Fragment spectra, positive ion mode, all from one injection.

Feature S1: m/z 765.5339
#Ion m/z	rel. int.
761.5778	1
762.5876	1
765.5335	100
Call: Tentative composition C38H78NaO13+. This ion alone may not settle the call. Eluted at 422 s.

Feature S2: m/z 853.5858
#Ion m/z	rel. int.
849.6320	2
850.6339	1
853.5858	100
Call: Tentative composition C42H86NaO15+. This ion alone may not settle the call. Eluted at 419 s.

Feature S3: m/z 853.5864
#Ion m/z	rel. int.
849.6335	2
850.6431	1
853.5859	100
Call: Tentative composition C42H86NaO15+. This ion alone may not settle the call. Eluted at 417 s.

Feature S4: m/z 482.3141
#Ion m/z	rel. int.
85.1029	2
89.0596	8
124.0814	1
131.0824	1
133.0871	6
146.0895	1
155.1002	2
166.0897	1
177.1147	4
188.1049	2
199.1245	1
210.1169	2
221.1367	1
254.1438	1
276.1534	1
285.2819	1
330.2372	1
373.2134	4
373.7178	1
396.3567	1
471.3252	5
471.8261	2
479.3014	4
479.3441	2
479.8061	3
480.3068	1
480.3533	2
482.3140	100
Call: Small ions: 89.0596 C4H9O2+. Possible markers: 89.0596 (polyethylene glycol unit). Eluted at 416 s.

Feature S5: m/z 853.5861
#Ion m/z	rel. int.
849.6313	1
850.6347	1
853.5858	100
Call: Tentative composition C42H86NaO15+. This ion alone may not settle the call. Eluted at 418 s.

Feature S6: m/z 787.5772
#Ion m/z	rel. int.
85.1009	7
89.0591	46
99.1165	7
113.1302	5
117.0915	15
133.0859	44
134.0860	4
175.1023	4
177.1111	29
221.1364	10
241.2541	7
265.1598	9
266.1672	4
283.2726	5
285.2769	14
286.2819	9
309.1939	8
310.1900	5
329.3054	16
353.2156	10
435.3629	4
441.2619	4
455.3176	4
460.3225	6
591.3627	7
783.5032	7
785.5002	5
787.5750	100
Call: C40H83O14+; most likely C40H82O14 as [M+H]+. No structure assigned. Class: Organooxygen compounds. A better scan would help confirm this. (p = 0.76). Eluted at 419 s.
Candidates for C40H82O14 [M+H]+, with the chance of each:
- CCCCCCCCCCCCCCOCCOCCOCCOCCOCCOCCOCCOCCOCCOCCOCCOCCOCCO: 0.25
- something else: 0.75
Assigned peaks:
- 85.1009 C6H13+
- 89.0591 C4H9O2+
- 99.1165 C7H15+
- 117.0915 C6H13O2+
- 133.0859 C6H13O3+
- 177.1111 C8H17O4+
- 329.3054 C20H41O3+
- 353.2156 C16H33O8+
- 787.5750 C40H83O14+ precursor

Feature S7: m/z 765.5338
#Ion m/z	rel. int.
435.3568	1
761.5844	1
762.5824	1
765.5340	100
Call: Tentative composition C38H78NaO13+. This ion alone may not settle the call. Eluted at 420 s.

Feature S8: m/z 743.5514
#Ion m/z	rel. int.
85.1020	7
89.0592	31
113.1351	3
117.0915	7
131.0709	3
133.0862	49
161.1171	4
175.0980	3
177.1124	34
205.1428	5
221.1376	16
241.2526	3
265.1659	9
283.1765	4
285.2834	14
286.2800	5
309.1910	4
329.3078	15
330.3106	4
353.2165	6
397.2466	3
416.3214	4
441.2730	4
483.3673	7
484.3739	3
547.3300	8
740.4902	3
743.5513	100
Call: C38H79O13+; most likely C38H78O13 as [M+H]+. No structure assigned. Class: Organooxygen compounds. (p = 0.80). Eluted at 420 s.
Candidates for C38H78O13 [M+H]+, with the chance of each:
- CCCCCCCCCCCCCCOCCOCCOCCOCCOCCOCCOCCOCCOCCOCCOCCOCCO: 0.46
- something else: 0.54
Assigned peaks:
- 85.1020 C6H13+
- 89.0592 C4H9O2+
- 117.0915 C6H13O2+
- 131.0709 C6H11O3+
- 133.0862 C6H13O3+
- 161.1171 C8H17O3+
- 177.1124 C8H17O4+
- 205.1428 C10H21O4+
- 221.1376 C10H21O5+
- 241.2526 C16H33O+
- 309.1910 C14H29O7+
- 353.2165 C16H33O8+
- 547.3300 C24H51O13+ (C14H28 lost)
- 743.5513 C38H79O13+ precursor

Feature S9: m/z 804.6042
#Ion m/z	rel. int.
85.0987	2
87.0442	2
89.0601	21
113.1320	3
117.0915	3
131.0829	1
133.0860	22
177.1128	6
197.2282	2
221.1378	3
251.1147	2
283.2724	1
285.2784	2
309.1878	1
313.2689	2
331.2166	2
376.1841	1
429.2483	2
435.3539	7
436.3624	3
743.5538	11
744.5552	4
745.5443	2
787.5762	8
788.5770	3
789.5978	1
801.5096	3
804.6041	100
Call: Tentative composition C40H86NO14+. (p = 0.78). Eluted at 419 s.
Assigned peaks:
- 87.0442 C4H7O2+
- 89.0601 C4H9O2+
- 113.1320 C8H17+
- 117.0915 C6H13O2+
- 133.0860 C6H13O3+
- 177.1128 C8H17O4+
- 221.1378 C10H21O5+
- 285.2784 C18H37O2+
- 429.2483 C22H37O8+
- 436.3624 C23H50NO6+
- 787.5762 C40H83O14+ (NH3 lost)
- 804.6041 C40H86NO14+ precursor

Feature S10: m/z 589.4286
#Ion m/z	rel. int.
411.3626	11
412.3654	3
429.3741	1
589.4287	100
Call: Tentative composition C30H62NaO9+. This ion alone may not settle the call. Eluted at 423 s.

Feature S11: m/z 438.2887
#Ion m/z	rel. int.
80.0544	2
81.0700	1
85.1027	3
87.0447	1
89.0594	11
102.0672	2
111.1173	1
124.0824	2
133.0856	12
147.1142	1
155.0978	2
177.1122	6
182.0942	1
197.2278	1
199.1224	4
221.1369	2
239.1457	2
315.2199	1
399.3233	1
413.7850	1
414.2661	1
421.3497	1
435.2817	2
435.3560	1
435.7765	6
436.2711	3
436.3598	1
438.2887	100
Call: Small ions: 133.0856 C6H13O3+, 111.1173 C8H15+, 89.0594 C4H9O2+, 81.0700 C6H9+. Possible markers: 133.0856 (polyethylene glycol unit), 89.0594 (polyethylene glycol unit). Eluted at 418 s.

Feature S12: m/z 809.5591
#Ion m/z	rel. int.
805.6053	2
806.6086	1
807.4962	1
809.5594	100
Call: Tentative composition C40H82NaO14+. This ion alone may not settle the call. Eluted at 417 s.

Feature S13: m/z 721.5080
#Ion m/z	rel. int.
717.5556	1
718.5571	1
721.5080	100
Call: Composition C36H74NaO12+; not identified further. This ion alone may not settle the call. Eluted at 421 s.

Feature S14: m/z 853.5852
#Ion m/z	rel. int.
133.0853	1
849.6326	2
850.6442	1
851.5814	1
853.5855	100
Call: Tentative composition C42H86NaO15+. This ion alone may not settle the call. Eluted at 417 s.

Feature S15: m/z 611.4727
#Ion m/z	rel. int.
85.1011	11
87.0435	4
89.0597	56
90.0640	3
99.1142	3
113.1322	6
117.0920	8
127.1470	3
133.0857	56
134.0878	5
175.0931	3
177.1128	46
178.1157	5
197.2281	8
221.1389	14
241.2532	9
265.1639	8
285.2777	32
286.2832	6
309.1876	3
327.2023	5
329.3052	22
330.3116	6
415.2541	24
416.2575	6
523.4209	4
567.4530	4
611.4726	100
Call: Likely CCCCCCCCCCCCCCOCCOCCOCCOCCOCCOCCOCCOCCOCCO or a close isomer (C32H66O10, [M+H]+). Class: Organooxygen compounds. (p = 0.72). Eluted at 423 s.
Candidates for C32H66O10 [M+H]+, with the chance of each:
- CCCCCCCCCCCCCCOCCOCCOCCOCCOCCOCCOCCOCCOCCO: 0.72
- something else: 0.28
Assigned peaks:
- 85.1011 C6H13+
- 87.0435 C4H7O2+
- 89.0597 C4H9O2+
- 113.1322 C8H17+
- 127.1470 C9H19+
- 133.0857 C6H13O3+
- 177.1128 C8H17O4+
- 221.1389 C10H21O5+
- 241.2532 C16H33O+
- 265.1639 C12H25O6+
- 285.2777 C18H37O2+
- 327.2023 C14H31O8+
- 329.3052 C20H41O3+
- 415.2541 C18H39O10+ (C14H28 lost)
- 523.4209 C28H59O8+ (C4H8O2 lost)
- 611.4726 C32H67O10+ precursor

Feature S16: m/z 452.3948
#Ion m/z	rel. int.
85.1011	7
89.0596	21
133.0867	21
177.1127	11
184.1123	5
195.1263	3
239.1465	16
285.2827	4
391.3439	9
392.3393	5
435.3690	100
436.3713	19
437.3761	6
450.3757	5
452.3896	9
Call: Tentative composition C24H54NO6+. A better scan would help confirm this. (p = 0.72). Eluted at 431 s.
Candidates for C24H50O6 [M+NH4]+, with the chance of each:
- CCCCCCCCCCCCCCOCCOCCOCCOCCOCCO: 0.25
- something else: 0.75
Assigned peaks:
- 85.1011 C6H13+
- 435.3690 C24H51O6+ (NH3 lost)
- 452.3896 C24H54NO6+ precursor

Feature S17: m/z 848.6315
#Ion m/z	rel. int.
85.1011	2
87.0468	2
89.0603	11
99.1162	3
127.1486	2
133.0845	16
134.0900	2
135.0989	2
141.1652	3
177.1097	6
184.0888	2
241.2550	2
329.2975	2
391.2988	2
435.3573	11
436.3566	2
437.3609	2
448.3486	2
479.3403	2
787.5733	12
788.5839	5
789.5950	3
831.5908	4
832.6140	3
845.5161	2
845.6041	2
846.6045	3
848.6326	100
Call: Tentative composition C42H90NO15+. A better scan would help confirm this. Eluted at 418 s.

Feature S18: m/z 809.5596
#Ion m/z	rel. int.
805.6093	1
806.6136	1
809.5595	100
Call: Tentative composition C40H82NaO14+. This ion alone may not settle the call. Eluted at 420 s.

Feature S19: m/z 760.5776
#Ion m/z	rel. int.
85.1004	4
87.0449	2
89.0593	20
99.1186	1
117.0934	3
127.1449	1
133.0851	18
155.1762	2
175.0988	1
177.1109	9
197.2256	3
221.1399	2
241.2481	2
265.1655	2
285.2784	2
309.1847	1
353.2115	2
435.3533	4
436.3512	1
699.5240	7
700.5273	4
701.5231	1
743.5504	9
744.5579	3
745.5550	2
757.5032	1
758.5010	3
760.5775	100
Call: Tentatively CCCCCCCCCCCCCCOCCOCCOCCOCCOCCOCCOCCOCCOCCOCCOCCOCCO or a related isomer (C38H78O13, [M+NH4]+). Class: Organooxygen compounds. (p = 0.51). Eluted at 420 s.
Candidates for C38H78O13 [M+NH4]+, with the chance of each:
- CCCCCCCCCCCCCCOCCOCCOCCOCCOCCOCCOCCOCCOCCOCCOCCOCCO: 0.40
- something else: 0.60
Assigned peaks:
- 85.1004 C6H13+
- 89.0593 C4H9O2+
- 133.0851 C6H13O3+
- 177.1109 C8H17O4+
- 197.2256 C14H29+
- 285.2784 C18H37O2+
- 309.1847 C21H25O2+
- 353.2115 C23H29O3+
- 699.5240 C36H75O12+ (C2H7NO lost)
- 743.5504 C38H79O13+ (NH3 lost)
- 760.5775 C38H82NO13+ precursor
